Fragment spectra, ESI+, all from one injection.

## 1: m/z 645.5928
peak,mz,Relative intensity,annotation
1,364.3165,5,
2,210.1852,3,
3,133.1012,3,
4,100.1126,13,C6H14N+
5,100.0761,53,C5H10NO+
6,93.0706,2,
7,83.0498,20,C5H7O+
8,82.0657,100,C5H8N+
Call: Best ion formula, uncertain: C41H77N2O3+. Confidence 0.57. Eluted at 738 s.
Candidates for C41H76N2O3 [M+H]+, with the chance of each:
- CCCCCCCCC=CCCCCCCCC(=O)NC(CCC(C)=O)NC(=O)CCCCCCCC=CCCCCCCCC (in silico), p=0.14
- something else, p=0.86

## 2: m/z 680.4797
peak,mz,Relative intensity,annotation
1,663.4550,27,C42H64O4P+ (loss of NH3)
2,607.3914,48,C38H56O4P+ (loss of C4H11N)
3,551.3289,52,C34H48O4P+
4,495.2660,100,C30H40O4P+
5,439.2034,56,C26H32O4P+
6,383.1404,31,C22H24O4P+
7,327.0779,16,C18H16O4P+
8,158.1182,5,
9,140.1071,3,
Call: Likely Tris(2,4-di-tert-butylphenyl)phosphate, CC(C)(C)c1ccc(OP(=O)(Oc2ccc(C(C)(C)C)cc2C(C)(C)C)Oc2ccc(C(C)(C)C)cc2C(C)(C)C)c(C(C)(C)C)c1 (C42H63O4P, [M+NH4]+). Confidence 0.84. Eluted at 747 s.
Candidates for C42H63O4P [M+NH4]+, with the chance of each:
- Tris(2,4-di-tert-butylphenyl)phosphate, CC(C)(C)c1ccc(OP(=O)(Oc2ccc(C(C)(C)C)cc2C(C)(C)C)Oc2ccc(C(C)(C)C)cc2C(C)(C)C)c(C(C)(C)C)c1, p=0.84
- something else, p=0.16

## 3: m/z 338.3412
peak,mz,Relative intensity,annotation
1,338.3415,100,C22H44NO+ (precursor)
2,321.3149,39,C22H41O+ (loss of NH3)
3,303.3047,42,C22H39+ (loss of H2O + NH3)
4,149.1326,22,C11H17+
5,135.1169,46,C10H15+
6,128.1072,13,C7H14NO+
7,125.0963,14,C8H13O+
8,123.1171,16,C9H15+
9,121.1017,29,C9H13+
10,114.0918,23,C6H12NO+
11,111.1172,32,C8H15+
12,111.0807,19,C7H11O+
13,109.1016,35,C8H13+
14,107.0857,19,C8H11+
15,100.0761,24,C5H10NO+
16,97.1017,60,C7H13+
17,97.0653,14,C6H9O+
18,95.0861,42,C7H11+
19,93.0704,19,C7H9+
20,85.1017,15,C6H13+
21,83.0862,64,C6H11+
22,81.0705,44,C6H9+
Call: Likely formula C22H43NO ([M+H]+, ion C22H44NO+). Class: Fatty Acyls. Confidence 0.98. Eluted at 747 s.

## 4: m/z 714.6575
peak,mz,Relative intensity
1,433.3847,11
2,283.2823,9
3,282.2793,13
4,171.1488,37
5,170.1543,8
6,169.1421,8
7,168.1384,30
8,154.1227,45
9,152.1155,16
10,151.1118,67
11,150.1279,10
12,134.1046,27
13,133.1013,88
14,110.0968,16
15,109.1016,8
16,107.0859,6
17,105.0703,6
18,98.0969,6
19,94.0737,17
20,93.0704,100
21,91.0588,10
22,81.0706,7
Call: Fragments with one fitting formula: 170.1543 C10H20NO+, 168.1384 C10H18NO+, 154.1227 C9H16NO+, 151.1118 C10H15O+, 150.1279 C10H16N+, 133.1013 C10H13+, 110.0968 C7H12N+, 109.1016 C8H13+, 107.0859 C8H11+, 105.0703 C8H9+, 98.0969 C6H12N+, 93.0704 C7H9+, 81.0706 C6H9+. No confident formula. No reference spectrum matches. Eluted at 749 s.

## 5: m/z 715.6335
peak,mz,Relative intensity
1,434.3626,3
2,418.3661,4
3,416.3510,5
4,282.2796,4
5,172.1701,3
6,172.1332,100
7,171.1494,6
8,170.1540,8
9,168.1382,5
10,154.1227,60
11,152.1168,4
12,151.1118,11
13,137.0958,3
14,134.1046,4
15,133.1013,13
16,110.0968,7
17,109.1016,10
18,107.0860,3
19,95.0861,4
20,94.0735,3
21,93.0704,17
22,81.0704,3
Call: Ranked ion formulas (unconfirmed): C45H83N2O4+ 0.70. If C45H83N2O4+: assigned ions: 172.1332 C9H18NO2+, 171.1494 C9H19N2O+, 170.1540 C10H20NO+, 168.1382 C10H18NO+, 154.1227 C9H16NO+, 151.1118 C10H15O+, 133.1013 C10H13+, 110.0968 C7H12N+, 109.1016 C8H13+, 95.0861 C7H11+, 93.0704 C7H9+. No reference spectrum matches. Eluted at 750 s.

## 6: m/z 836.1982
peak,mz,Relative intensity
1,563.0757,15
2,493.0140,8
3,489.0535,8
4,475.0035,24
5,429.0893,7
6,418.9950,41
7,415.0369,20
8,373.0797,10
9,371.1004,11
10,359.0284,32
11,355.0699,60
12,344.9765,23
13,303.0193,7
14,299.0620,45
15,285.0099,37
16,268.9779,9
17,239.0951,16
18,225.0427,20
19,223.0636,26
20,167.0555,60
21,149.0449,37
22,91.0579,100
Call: Reads as siloxane background ion. Confidence 0.95. Eluted at 751 s.

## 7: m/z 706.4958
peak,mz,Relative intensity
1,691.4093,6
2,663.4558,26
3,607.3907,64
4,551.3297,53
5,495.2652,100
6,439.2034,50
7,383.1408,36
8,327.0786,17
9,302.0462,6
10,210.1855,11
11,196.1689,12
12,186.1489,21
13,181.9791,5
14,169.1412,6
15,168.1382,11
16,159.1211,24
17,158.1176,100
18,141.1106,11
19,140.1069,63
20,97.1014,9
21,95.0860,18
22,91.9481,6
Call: Fragments with one fitting formula: 168.1382 C10H18NO+, 158.1176 C8H16NO2+, 140.1069 C8H14NO+, 97.1014 C7H13+, 95.0860 C7H11+. No confident formula. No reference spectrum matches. Eluted at 753 s.

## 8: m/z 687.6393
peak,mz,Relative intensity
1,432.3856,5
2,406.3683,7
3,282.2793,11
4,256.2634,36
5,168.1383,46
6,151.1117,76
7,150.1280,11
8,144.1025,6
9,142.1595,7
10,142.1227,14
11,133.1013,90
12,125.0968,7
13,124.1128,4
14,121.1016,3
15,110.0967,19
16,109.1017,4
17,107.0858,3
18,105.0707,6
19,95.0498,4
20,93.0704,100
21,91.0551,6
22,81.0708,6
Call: Ranked ion formulas (unconfirmed): C44H83N2O3+ 0.67. If right, neutral C44H82N2O3, [M+H]+. If C44H83N2O3+: peaks explained: 432.3856 C28H50NO2+, 406.3683 C26H48NO2+, 282.2793 C18H36NO+, 256.2634 C16H34NO+, 168.1383 C10H18NO+, 151.1117 C10H15O+, 150.1280 C10H16N+, 144.1025 C7H14NO2+, 142.1595 C9H20N+, 142.1227 C8H16NO+, 133.1013 C10H13+, 125.0968 C8H13O+, 124.1128 C8H14N+, 110.0967 C7H12N+, 109.1017 C8H13+, 105.0707 C8H9+, 95.0498 C6H7O+, 93.0704 C7H9+, 91.0551 C7H7+, 81.0708 C6H9+. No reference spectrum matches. Eluted at 755 s.

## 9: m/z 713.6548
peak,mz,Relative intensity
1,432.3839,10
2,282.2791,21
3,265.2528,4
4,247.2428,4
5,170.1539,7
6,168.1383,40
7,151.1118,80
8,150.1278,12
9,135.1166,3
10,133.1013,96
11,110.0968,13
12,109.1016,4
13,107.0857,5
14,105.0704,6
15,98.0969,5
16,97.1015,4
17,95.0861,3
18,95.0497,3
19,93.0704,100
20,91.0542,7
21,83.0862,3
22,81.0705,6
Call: Ranked ion formulas (unconfirmed): C46H85N2O3+ 0.69. If right, neutral C46H84N2O3, [M+H]+. If C46H85N2O3+: peaks explained: 432.3839 C28H50NO2+, 282.2791 C18H36NO+, 170.1539 C10H20NO+, 168.1383 C10H18NO+, 151.1118 C10H15O+, 150.1278 C10H16N+, 133.1013 C10H13+, 110.0968 C7H12N+, 107.0857 C8H11+, 105.0704 C8H9+, 98.0969 C6H12N+, 93.0704 C7H9+, 91.0542 C7H7+, 81.0705 C6H9+. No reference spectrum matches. Eluted at 756 s.

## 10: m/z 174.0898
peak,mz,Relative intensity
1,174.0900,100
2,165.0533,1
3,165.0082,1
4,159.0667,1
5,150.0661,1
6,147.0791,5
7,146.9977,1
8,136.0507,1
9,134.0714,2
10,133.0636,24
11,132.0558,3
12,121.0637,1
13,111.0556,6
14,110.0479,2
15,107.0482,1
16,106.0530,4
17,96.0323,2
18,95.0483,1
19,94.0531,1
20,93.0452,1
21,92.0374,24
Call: Mass differences fit HCN to 147.0791. Fragments with one fitting formula: 159.0667 C8H7N4+, 134.0714 C7H8N3+, 132.0558 C7H6N3+. No confident formula. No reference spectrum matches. Eluted at 758 s.

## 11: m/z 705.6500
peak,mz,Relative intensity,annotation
1,463.1397,2,
2,424.3792,3,
3,242.2122,3,
4,224.2010,5,C14H26NO+
5,214.1797,4,
6,210.1842,3,
7,196.1696,4,
8,186.1485,15,C10H20NO2+
9,172.1330,4,
10,168.1381,8,C10H18NO+
11,159.1210,3,
12,158.1539,4,C9H20NO+
13,158.1176,100,C8H16NO2+
14,154.1230,6,C9H16NO+
15,144.0816,3,
16,140.1070,64,C8H14NO+
17,123.0811,3,
18,112.1127,2,
19,97.1015,9,C7H13+
20,96.0814,3,
21,95.0860,16,C7H11+
22,81.0707,4,
Call: Best ion formula, uncertain: C44H85N2O4+. Confidence 0.58. Eluted at 760 s.

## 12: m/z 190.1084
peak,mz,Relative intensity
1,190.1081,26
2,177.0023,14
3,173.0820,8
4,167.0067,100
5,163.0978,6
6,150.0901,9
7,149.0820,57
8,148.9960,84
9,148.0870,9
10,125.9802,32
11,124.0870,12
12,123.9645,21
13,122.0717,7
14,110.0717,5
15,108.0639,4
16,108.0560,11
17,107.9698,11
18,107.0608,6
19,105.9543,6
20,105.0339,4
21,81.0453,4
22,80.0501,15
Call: The ion is C9H12N5+. This scan alone may not settle the call. Much of the strong signal is not assigned to this ion. Eluted at 762 s.

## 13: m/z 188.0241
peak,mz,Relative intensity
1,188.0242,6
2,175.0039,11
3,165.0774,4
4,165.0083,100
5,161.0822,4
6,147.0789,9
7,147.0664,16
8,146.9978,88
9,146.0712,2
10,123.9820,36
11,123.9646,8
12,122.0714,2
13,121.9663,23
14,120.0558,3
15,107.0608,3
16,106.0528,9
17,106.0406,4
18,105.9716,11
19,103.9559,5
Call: Probably not a sample metabolite as such: iron adduct ion, FeC5H12N2O2+. This scan alone may not settle the call. Confidence 0.79. Eluted at 764 s.

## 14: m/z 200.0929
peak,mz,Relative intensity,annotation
1,200.0929,81,C10H10N5+ (precursor)
2,182.1540,6,
3,177.0082,47,
4,173.0822,15,C9H9N4+ (loss of HCN)
5,160.0744,100,C8H8N4+•
6,159.0665,57,C8H7N4+ (loss of C2H3N)
7,158.9977,8,
8,158.0704,3,
9,150.0665,5,
10,146.0712,3,
11,136.0506,61,
12,134.0715,3,
13,133.0636,30,C7H7N3+•
14,132.0558,14,C7H6N3+ (loss of C3H4N2)
15,122.0712,5,C6H8N3+ (loss of C4H2N2)
16,120.0556,6,C6H6N3+ (loss of C4H4N2)
17,118.0404,39,C6H4N3+ (loss of C4H6N2)
18,109.0400,24,
19,105.0450,4,C6H5N2+ (loss of C4H5N3)
20,95.0608,3,
21,81.0451,4,C4H5N2+
22,77.0139,3,
Call: The ion is C10H10N5+. This scan alone may not settle the call. Confidence 0.91. Eluted at 766 s.

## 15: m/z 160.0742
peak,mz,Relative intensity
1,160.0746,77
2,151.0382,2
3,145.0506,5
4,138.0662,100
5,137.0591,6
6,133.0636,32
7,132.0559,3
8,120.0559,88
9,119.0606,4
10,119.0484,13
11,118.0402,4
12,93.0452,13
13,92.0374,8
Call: Mass differences fit HCN to 133.0636. Fragments with one fitting formula: 120.0559 C6H6N3+, 93.0452 C5H5N2+. No confident formula. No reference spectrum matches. Eluted at 767 s.

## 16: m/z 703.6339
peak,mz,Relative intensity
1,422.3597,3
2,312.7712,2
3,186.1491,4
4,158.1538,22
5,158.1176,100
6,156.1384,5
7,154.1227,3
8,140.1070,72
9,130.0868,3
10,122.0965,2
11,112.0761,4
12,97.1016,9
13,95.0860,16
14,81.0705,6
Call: Ranked ion formulas (unconfirmed): C44H83N2O4+ 0.86. If C44H83N2O4+: fragments: 186.1491 C10H20NO2+, 158.1538 C9H20NO+, 158.1176 C8H16NO2+, 156.1384 C9H18NO+, 140.1070 C8H14NO+, 97.1016 C7H13+, 95.0860 C7H11+, 81.0705 C6H9+. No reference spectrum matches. Eluted at 769 s.

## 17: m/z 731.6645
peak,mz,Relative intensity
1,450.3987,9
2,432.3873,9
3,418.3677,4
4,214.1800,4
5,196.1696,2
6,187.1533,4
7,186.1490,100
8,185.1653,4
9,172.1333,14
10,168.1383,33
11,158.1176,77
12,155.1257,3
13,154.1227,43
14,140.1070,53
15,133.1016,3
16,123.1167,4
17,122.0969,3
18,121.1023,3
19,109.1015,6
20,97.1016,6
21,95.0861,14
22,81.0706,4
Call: Fragments with one fitting formula: 172.1333 C9H18NO2+, 168.1383 C10H18NO+, 158.1176 C8H16NO2+, 154.1227 C9H16NO+, 140.1070 C8H14NO+, 109.1015 C8H13+, 97.1016 C7H13+, 95.0861 C7H11+. Ranked ion formulas (unconfirmed): C46H87N2O4+ 0.34. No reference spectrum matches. Eluted at 772 s.

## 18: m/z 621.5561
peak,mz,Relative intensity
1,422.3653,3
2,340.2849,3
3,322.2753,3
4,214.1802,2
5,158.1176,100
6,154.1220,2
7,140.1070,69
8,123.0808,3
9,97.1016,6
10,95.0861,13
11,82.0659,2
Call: Ranked ion formulas (unconfirmed): C38H73N2O4+ 0.82. If C38H73N2O4+: assigned ions: 158.1176 C8H16NO2+, 140.1070 C8H14NO+, 97.1016 C7H13+, 95.0861 C7H11+. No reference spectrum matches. Eluted at 773 s.

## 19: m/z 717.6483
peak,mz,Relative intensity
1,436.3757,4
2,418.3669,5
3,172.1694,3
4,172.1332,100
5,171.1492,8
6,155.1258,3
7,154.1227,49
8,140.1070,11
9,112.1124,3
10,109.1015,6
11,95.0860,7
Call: Fragments with one fitting formula: 172.1332 C9H18NO2+, 171.1492 C9H19N2O+, 154.1227 C9H16NO+, 140.1070 C8H14NO+, 109.1015 C8H13+, 95.0860 C7H11+. Ranked ion formulas (unconfirmed): C45H85N2O4+ 0.19. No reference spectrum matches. Eluted at 774 s.

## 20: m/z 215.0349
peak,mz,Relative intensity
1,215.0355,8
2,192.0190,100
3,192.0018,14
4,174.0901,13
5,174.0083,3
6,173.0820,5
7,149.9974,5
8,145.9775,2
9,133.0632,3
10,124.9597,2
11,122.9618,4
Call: Probably not a sample metabolite as such: iron adduct ion, FeC6H13N3O2+. Confidence 0.63. Eluted at 777 s.

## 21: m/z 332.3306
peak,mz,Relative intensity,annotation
1,332.3311,100,C23H42N+ (precursor)
2,240.2685,27,C16H34N+ (loss of C7H8)
3,91.0548,41,C7H7+
Call: [M]+ of C23H42N: Benzyl-dimethyl-tetradecylammonium, CCCCCCCCCCCCCC[N+](C)(C)Cc1ccccc1, or an isomer much like it. Class: Benzene and substituted derivatives. Confidence 0.97. Eluted at 777 s.
Candidates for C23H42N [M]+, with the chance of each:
- Benzyl-dimethyl-tetradecylammonium, CCCCCCCCCCCCCC[N+](C)(C)Cc1ccccc1, p=0.97
- something else, p=0.03

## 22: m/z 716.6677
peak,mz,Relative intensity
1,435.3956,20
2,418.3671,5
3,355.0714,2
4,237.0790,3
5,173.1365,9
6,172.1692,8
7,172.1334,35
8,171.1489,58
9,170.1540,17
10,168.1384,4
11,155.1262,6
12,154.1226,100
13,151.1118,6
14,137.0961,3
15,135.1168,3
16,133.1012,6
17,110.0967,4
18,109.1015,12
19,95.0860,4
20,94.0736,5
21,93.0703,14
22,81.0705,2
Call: Fragments with one fitting formula: 172.1334 C9H18NO2+, 170.1540 C10H20NO+, 154.1226 C9H16NO+, 151.1118 C10H15O+, 133.1012 C10H13+, 109.1015 C8H13+, 93.0703 C7H9+. No confident formula. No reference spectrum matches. Eluted at 778 s.

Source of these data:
Source given for the study: environmental samples
Acquired on: Q Exactive
Study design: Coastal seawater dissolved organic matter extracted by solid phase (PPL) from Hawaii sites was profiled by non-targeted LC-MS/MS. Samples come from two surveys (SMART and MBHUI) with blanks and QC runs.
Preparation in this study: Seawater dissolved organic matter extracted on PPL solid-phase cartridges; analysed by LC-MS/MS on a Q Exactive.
Material: seawater dissolved organic matter (PPL extract)
Extract: PPL solid phase extraction
Setting: coastal survey (MBHUI)
Dataset: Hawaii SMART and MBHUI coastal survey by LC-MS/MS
